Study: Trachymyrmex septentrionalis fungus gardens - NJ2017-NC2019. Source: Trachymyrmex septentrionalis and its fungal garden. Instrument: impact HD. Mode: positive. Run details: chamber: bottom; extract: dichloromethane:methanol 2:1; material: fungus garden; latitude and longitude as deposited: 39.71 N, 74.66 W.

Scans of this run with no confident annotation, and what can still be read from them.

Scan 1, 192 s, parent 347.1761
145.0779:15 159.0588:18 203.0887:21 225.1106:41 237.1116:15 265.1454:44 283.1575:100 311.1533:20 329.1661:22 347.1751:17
Best ion formula, uncertain: C22H23N2O2+. Another ion of the same compound would help confirm this.

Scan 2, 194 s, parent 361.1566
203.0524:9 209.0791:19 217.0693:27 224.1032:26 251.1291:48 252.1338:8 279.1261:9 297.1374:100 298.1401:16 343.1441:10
Best ion formula, uncertain: C19H22FN2O4+. A better scan would help confirm this.

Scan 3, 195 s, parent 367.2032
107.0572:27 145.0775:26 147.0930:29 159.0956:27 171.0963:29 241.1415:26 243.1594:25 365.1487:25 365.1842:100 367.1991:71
No confident match or formula.

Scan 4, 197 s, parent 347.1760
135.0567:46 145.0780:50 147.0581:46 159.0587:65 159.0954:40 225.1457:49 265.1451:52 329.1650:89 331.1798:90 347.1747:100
Best ion formula, uncertain: C22H23N2O2+. Another ion of the same compound would help confirm this. Some main peaks are unassigned, so the spectrum may be mixed.

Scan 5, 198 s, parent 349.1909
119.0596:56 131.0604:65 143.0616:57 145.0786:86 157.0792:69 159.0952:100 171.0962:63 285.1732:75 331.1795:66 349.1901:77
Best ion formula, uncertain: C22H25N2O2+. Another ion of the same compound would help confirm this. Some main peaks are unassigned, so the spectrum may be mixed.

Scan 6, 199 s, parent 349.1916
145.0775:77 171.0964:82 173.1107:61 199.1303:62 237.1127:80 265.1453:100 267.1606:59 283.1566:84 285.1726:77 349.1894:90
Best ion formula, uncertain: C22H25N2O2+. Some main peaks are unassigned, so the spectrum may be mixed.

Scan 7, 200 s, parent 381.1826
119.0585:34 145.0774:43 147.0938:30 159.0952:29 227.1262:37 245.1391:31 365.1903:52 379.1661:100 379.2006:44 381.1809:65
Best ion formula, uncertain: C22H25N2O4+. A better scan would help confirm this.

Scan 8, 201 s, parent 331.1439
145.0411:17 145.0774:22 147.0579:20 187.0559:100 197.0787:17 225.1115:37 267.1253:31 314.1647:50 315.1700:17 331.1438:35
No confident match or formula.

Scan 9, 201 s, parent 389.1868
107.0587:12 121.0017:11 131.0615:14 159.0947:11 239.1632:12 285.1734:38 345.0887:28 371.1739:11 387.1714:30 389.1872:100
Best ion formula, uncertain: C24H25N2O3+.

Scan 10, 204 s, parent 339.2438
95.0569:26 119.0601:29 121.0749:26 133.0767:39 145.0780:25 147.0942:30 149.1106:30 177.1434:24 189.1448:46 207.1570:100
By mass alone: 119.0601 C7H7N2+.

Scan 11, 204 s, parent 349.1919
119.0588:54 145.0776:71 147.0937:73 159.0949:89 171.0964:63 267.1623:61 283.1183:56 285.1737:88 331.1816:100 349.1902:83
Best ion formula, uncertain: C22H25N2O2+. Another ion of the same compound would help confirm this. Some main peaks are unassigned, so the spectrum may be mixed.

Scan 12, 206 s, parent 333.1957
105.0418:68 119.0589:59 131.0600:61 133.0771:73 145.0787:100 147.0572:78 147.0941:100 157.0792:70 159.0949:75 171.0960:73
By mass alone: 131.0600 C8H7N2+.

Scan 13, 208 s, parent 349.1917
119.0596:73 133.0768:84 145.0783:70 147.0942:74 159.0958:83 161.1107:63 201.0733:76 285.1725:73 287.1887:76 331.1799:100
Best ion formula, uncertain: C22H25N2O2+. Another ion of the same compound would help confirm this. Some main peaks are unassigned, so the spectrum may be mixed.

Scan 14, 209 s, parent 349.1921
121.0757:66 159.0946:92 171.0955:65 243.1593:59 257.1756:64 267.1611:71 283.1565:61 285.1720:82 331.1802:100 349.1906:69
Best ion formula, uncertain: C22H25N2O2+. Another ion of the same compound would help confirm this. Some main peaks are unassigned, so the spectrum may be mixed.

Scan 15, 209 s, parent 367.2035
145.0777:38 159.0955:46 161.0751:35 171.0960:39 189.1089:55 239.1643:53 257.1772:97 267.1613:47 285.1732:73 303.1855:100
Best ion formula, uncertain: C22H27N2O3+.

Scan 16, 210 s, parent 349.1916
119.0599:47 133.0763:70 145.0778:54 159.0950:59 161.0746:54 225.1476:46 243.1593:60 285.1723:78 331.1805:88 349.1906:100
Best ion formula, uncertain: C22H25N2O2+. Another ion of the same compound would help confirm this. Some main peaks are unassigned, so the spectrum may be mixed.

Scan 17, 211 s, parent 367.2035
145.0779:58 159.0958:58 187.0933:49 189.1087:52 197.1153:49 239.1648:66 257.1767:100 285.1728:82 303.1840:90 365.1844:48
Best ion formula, uncertain: C22H27N2O3+.

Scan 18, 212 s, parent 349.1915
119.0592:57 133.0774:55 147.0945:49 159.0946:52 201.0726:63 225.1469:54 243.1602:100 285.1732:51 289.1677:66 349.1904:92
Best ion formula, uncertain: C22H25N2O2+. Another ion of the same compound would help confirm this. Some main peaks are unassigned, so the spectrum may be mixed.

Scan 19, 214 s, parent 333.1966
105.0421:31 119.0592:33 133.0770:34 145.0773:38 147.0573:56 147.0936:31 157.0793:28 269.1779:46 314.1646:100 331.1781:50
Not annotated.

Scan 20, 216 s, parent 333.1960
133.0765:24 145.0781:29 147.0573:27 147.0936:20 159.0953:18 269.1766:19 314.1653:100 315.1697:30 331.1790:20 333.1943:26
Unassigned.

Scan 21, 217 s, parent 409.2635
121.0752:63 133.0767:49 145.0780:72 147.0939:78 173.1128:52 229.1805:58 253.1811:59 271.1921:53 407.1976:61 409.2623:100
Not annotated.

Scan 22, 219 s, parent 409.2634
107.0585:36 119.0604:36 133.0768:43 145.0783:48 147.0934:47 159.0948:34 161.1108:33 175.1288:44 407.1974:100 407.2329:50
By mass alone: 119.0604 C7H7N2+.

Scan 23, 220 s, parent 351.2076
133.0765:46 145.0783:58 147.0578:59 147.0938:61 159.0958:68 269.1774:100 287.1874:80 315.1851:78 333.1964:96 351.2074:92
Formula candidates: C22H27N2O2+, score 0.91. If right, neutral C22H26N2O2, [M+H]+. If C22H27N2O2+: peaks explained: 333.1964 C22H25N2O+, 315.1851 C22H23N2+. Losses from the precursor: H2O to 333.1964, 2 H2O to 315.1851.

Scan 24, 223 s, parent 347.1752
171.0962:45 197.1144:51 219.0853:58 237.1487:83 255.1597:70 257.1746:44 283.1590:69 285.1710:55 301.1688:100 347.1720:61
Losses from the precursor: CH2O2 to 301.1688, CH2O2 + H2O to 283.1590.

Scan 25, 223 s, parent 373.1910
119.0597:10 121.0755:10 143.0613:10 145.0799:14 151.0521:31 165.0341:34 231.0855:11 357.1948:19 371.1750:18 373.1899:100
By mass alone: 121.0755 C7H9N2+.

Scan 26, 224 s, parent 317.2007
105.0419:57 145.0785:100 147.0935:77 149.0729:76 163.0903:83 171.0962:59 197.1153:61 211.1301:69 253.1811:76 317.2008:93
Unassigned.

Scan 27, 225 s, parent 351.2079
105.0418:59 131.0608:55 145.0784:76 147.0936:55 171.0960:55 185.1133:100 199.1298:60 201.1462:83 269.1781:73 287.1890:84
By mass alone: 131.0608 C8H7N2+.

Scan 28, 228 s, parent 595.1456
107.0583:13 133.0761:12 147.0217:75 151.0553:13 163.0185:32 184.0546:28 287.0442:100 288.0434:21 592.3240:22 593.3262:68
Unassigned.

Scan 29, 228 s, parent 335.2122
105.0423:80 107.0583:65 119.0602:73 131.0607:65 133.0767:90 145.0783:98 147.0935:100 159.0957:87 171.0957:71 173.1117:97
By mass alone: 131.0607 C8H7N2+, 119.0602 C7H7N2+.

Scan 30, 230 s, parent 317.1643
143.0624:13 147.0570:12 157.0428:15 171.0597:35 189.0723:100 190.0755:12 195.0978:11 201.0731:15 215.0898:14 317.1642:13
Unassigned.

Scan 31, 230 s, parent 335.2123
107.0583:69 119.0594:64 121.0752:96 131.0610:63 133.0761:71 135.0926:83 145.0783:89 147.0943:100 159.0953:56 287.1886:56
No annotation.

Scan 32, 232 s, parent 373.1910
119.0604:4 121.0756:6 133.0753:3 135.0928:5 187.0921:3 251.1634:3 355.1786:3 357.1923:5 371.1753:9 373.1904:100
Losses from the precursor: H2O to 355.1786. By mass alone: 121.0756 C7H9N2+, 119.0604 C7H7N2+.

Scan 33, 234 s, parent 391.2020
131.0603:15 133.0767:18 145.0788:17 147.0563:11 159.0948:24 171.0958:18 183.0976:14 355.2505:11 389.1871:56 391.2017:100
By mass alone: 131.0603 C8H7N2+.

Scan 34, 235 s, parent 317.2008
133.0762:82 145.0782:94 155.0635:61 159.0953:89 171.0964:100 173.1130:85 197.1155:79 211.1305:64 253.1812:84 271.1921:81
No annotation.
